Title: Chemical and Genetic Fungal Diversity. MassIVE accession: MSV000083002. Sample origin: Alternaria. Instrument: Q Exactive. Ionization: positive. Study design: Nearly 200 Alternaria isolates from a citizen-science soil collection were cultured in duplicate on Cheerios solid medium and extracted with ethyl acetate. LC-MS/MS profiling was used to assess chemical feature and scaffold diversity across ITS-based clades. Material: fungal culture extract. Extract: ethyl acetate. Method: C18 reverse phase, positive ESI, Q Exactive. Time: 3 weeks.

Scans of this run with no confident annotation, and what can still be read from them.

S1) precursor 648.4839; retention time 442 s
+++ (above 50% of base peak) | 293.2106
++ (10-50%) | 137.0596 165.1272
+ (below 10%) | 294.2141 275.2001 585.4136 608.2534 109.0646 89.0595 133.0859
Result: By mass alone: 165.1272 C11H17O+, 137.0596 C8H9O2+, 109.0646 C7H9O+, 89.0595 C4H9O2+. Ranked ion formulas (unconfirmed): C38H66NO7+, score 0.14.

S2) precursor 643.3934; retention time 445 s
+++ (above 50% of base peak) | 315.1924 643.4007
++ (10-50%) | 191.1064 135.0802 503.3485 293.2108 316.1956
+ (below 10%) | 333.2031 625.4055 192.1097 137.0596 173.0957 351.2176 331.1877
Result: By mass alone: 137.0596 C8H9O2+, 135.0802 C9H11O+.

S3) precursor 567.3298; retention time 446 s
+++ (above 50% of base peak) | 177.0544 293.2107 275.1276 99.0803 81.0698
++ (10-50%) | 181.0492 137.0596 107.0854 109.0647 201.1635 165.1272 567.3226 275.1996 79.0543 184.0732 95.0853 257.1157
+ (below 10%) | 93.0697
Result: Tentative composition C34H47O7+. Another ion of the same compound would help confirm this. Estimated probability 0.65.
Peak assignments: 293.2107 C18H29O3+; 275.1996 C18H27O2+; 275.1276 C16H19O4+; 201.1635 C15H21+; 184.0732 C9H12O4+•; 181.0492 C9H9O4+; 177.0544 C10H9O3+; 165.1272 C11H17O+; 137.0596 C8H9O2+; 109.0647 C7H9O+; 107.0854 C8H11+; 99.0803 C6H11O+; 95.0853 C7H11+; 93.0697 C7H9+; 81.0698 C6H9+; 79.0543 C6H7+

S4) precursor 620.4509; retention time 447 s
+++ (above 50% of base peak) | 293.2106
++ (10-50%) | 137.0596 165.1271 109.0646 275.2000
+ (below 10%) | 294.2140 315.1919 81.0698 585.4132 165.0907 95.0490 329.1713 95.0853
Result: Likely formula C36H58O7 ([M+NH4]+, ion C36H62NO7+). Estimated probability 0.78.
Peak assignments: 585.4132 C36H57O6+ (loss of H2O + NH3); 293.2106 C18H29O3+; 275.2000 C18H27O2+; 165.1271 C11H17O+; 165.0907 C10H13O2+; 137.0596 C8H9O2+; 109.0646 C7H9O+; 81.0698 C6H9+

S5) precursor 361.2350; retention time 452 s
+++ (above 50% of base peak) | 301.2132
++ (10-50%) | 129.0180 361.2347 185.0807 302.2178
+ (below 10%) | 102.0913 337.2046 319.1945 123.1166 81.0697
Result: Tentative composition C22H33O4+. This scan alone may not settle the call.

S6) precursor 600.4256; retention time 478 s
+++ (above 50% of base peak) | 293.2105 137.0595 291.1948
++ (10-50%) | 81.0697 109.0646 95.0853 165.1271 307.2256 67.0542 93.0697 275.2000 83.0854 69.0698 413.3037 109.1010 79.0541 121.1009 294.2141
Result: Ranked ion formulas (unconfirmed): C36H58NO6+, score 0.70. Top candidate: [M+NH4]+ of C36H54O6. Assuming C36H58NO6+: fragments: 413.3037 C27H41O3+, 307.2256 C19H31O3+, 293.2105 C18H29O3+, 291.1948 C18H27O3+, 275.2000 C18H27O2+, 165.1271 C11H17O+, 137.0595 C8H9O2+, 109.1010 C8H13+, 109.0646 C7H9O+, 95.0853 C7H11+, 93.0697 C7H9+, 83.0854 C6H11+, 81.0697 C6H9+, 79.0541 C6H7+, 69.0698 C5H9+, 67.0542 C5H7+.

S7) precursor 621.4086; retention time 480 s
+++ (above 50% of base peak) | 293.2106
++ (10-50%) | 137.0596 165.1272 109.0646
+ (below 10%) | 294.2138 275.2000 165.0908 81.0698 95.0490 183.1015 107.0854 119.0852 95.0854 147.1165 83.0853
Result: By mass alone: 165.1272 C11H17O+, 165.0908 C10H13O2+, 137.0596 C8H9O2+, 109.0646 C7H9O+, 95.0490 C6H7O+, 81.0698 C6H9+. Ranked ion formulas (unconfirmed): C34H57N2O8+, score 0.24.

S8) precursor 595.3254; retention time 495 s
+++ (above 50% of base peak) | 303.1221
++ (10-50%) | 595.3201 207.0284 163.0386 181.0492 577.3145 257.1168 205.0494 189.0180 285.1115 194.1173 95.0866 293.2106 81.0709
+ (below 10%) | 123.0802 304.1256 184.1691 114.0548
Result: Tentative composition C35H47O8+. Estimated probability 0.61.
Peak assignments: 595.3201 C35H47O8+ (precursor); 577.3145 C35H45O7+ (loss of H2O); 303.1221 C17H19O5+; 293.2106 C18H29O3+; 285.1115 C17H17O4+; 257.1168 C16H17O3+; 207.0284 C10H7O5+; 205.0494 C11H9O4+; 181.0492 C9H9O4+; 163.0386 C9H7O3+; 123.0802 C8H11O+
